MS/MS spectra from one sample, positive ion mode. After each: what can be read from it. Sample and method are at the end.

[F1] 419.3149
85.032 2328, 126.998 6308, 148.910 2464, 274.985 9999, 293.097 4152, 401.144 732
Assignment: Composition C26H43O4+; not identified further. A better scan would help confirm this. Much of the strong signal is not assigned to this ion. Retention 818 s.

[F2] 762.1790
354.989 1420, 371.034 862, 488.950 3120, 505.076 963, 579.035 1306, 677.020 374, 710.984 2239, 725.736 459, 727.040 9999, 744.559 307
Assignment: Likely siloxane background ion. A better scan would help confirm this. (p = 0.93). Retention 867 s.

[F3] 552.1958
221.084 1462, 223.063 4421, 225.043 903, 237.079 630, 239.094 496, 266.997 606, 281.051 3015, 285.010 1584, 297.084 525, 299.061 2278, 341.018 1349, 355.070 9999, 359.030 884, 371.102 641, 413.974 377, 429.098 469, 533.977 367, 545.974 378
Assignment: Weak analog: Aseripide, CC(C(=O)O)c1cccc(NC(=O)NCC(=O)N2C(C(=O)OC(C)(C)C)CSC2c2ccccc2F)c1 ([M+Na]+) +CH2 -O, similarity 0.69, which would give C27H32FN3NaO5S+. Retention 835 s.

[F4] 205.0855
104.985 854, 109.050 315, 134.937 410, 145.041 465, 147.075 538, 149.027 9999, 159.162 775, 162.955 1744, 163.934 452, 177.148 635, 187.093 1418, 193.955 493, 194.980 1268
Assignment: Tentative composition C12H13O3+. A better scan would help confirm this. Much of the strong signal is not assigned to this ion. Retention 862 s.

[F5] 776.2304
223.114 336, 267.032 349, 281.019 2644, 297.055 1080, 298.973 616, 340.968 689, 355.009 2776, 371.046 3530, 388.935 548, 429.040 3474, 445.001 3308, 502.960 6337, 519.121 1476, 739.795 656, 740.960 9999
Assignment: Likely siloxane background ion. A better scan would help confirm this. (p = 0.93). Retention 830 s.

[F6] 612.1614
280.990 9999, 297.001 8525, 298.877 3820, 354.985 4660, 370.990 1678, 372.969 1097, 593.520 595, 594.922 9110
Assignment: Likely siloxane background ion. A better scan would help confirm this. (p = 0.93). Retention 828 s.

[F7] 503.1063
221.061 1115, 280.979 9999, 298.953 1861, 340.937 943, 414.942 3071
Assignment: Likely inorganic or metal-containing ion. (p = 0.80). Retention 824 s.

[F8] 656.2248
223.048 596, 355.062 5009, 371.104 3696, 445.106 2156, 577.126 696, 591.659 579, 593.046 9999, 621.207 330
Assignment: Likely siloxane background ion. A better scan would help confirm this. (p = 0.93). Retention 853 s.

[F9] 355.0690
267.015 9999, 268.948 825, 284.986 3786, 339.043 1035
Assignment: Likely siloxane background ion. A better scan would help confirm this. (p = 0.93). Retention 851 s.

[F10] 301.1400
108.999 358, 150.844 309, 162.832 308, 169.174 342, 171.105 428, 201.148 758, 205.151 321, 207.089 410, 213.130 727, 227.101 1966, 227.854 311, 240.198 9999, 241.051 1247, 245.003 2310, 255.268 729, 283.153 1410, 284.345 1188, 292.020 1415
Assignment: Tentative composition C16H22NaO4+. A better scan would help confirm this. Retention 860 s.

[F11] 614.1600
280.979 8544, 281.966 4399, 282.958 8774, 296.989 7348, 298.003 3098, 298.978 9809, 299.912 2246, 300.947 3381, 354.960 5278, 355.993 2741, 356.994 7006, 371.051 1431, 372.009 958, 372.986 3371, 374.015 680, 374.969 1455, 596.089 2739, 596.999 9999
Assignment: Likely siloxane background ion. A better scan would help confirm this. (p = 0.93). Retention 834 s.

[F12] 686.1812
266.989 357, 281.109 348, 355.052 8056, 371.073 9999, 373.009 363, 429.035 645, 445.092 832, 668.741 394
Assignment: Likely siloxane background ion. A better scan would help confirm this. (p = 0.93). Retention 884 s.

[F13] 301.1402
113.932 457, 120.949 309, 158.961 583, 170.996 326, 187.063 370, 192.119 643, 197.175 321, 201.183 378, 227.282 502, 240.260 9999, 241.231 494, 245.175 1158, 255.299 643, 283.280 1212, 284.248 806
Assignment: Composition C16H22NaO4+; not identified further. Another ion of the same compound would help confirm this. Retention 884 s.

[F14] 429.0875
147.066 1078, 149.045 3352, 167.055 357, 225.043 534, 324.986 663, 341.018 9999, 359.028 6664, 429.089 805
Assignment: Likely siloxane background ion. (p = 0.95). Retention 824 s.

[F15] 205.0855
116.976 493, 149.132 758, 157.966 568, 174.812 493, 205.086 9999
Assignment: Tentative composition C12H13O3+. A better scan would help confirm this. Retention 886 s.

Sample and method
Mass spectrometer: LTQ Velos ETD
Sample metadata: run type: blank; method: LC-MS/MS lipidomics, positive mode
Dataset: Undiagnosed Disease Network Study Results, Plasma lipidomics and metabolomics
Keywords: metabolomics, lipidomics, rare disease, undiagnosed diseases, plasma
